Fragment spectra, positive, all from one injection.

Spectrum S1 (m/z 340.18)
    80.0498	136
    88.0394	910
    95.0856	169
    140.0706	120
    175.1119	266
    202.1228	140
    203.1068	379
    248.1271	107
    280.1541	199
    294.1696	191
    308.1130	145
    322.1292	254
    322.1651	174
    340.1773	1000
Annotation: Reads as calcium adduct ion (CaC16H30NO4+). Retention 4.0 min.

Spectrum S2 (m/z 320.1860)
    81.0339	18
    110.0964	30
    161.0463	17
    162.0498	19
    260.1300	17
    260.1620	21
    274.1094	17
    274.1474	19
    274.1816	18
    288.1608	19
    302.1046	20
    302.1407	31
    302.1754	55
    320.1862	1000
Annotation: Low-mass fragments fit 110.0964 C7H12N+, 81.0339 C5H5O+. No confident formula. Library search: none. Retention 3.8 min.

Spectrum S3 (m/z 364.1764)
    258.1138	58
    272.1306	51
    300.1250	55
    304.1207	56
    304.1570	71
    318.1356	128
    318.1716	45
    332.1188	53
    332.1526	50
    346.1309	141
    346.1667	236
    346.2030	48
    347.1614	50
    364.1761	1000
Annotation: Reads as metal adduct ion. Retention 3.8 min.

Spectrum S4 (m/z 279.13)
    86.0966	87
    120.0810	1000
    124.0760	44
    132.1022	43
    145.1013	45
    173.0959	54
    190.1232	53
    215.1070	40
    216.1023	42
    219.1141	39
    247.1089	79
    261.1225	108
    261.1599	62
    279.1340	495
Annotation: Low-mass fragments fit 120.0810 C8H10N+, 86.0966 C5H12N+. No confident formula. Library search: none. Retention 3.8 min.

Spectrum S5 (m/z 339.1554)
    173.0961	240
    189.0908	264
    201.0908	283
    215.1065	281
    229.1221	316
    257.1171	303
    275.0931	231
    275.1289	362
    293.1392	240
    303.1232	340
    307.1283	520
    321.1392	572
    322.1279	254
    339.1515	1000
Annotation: No confident formula. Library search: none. Retention 4.1 min.

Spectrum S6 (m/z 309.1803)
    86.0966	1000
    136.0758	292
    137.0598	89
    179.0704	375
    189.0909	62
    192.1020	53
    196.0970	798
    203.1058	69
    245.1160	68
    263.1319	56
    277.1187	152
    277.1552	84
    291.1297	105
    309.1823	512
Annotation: Low-mass fragments fit 136.0758 C8H10NO+, 86.0966 C5H12N+. No confident formula. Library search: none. Retention 4.2 min.

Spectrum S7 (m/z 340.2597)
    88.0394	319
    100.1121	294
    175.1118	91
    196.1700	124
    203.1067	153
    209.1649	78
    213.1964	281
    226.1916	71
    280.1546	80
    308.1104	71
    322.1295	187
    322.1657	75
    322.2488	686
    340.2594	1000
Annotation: Low-mass fragments fit 100.1121 C6H14N+, 88.0394 C3H6NO2+. No confident formula. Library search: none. Retention 3.9 min.

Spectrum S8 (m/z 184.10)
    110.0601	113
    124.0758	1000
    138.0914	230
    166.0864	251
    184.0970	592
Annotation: No confident formula. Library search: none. Retention 4.0 min.

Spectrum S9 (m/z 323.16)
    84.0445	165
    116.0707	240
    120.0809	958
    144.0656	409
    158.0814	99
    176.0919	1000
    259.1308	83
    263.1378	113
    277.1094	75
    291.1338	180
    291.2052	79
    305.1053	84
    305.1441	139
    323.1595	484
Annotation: Low-mass fragments fit 158.0814 C7H12NO3+, 144.0656 C6H10NO3+, 120.0809 C8H10N+, 116.0707 C5H10NO2+, 84.0445 C4H6NO+. No confident formula. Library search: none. Retention 4.2 min.

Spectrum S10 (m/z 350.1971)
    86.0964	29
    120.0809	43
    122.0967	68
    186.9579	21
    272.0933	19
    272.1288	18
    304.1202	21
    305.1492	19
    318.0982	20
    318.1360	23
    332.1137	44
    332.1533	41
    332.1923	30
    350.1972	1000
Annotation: Low-mass fragments fit 122.0967 C8H12N+, 120.0809 C8H10N+, 86.0964 C5H12N+. No confident formula. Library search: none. Retention 3.8 min.

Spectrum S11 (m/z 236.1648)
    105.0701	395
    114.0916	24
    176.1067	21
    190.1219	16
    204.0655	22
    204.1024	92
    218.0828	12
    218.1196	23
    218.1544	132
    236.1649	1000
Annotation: Low-mass fragments fit 114.0916 C6H12NO+, 105.0701 C8H9+. No confident formula. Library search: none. Retention 3.8 min.

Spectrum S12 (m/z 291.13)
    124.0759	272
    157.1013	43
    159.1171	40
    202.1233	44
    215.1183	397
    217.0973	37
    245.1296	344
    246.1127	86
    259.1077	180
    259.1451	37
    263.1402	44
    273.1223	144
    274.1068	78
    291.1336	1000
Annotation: Low-mass fragments fit 124.0759 C7H10NO+. No confident formula. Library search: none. Retention 3.9 min.

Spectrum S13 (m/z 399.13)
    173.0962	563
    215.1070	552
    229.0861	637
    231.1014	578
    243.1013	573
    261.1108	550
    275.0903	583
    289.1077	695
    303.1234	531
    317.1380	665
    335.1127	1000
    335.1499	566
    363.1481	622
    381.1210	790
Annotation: Reads as calcium adduct ion (CaC15H28O8Na+). Retention 4.0 min.

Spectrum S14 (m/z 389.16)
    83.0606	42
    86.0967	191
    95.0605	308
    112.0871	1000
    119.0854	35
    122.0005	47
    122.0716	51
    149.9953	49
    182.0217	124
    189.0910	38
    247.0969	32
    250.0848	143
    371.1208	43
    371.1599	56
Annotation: Low-mass fragments fit 122.0716 C6H8N3+, 112.0871 C5H10N3+, 95.0605 C5H7N2+, 86.0967 C5H12N+. No confident formula. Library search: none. Retention 3.8 min.

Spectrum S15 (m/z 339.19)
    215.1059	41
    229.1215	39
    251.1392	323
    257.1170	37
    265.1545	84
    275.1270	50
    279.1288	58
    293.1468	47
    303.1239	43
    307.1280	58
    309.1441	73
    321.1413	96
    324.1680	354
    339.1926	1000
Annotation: No confident formula. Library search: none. Retention 4.1 min.

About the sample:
Source given for the study: environmental samples
Mass spectrometer: Q Exactive
Latitude and longitude as deposited: 34.85 N, 121.42 W
Method: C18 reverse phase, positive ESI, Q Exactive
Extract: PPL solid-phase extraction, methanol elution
Material: seawater dissolved organic matter
Project: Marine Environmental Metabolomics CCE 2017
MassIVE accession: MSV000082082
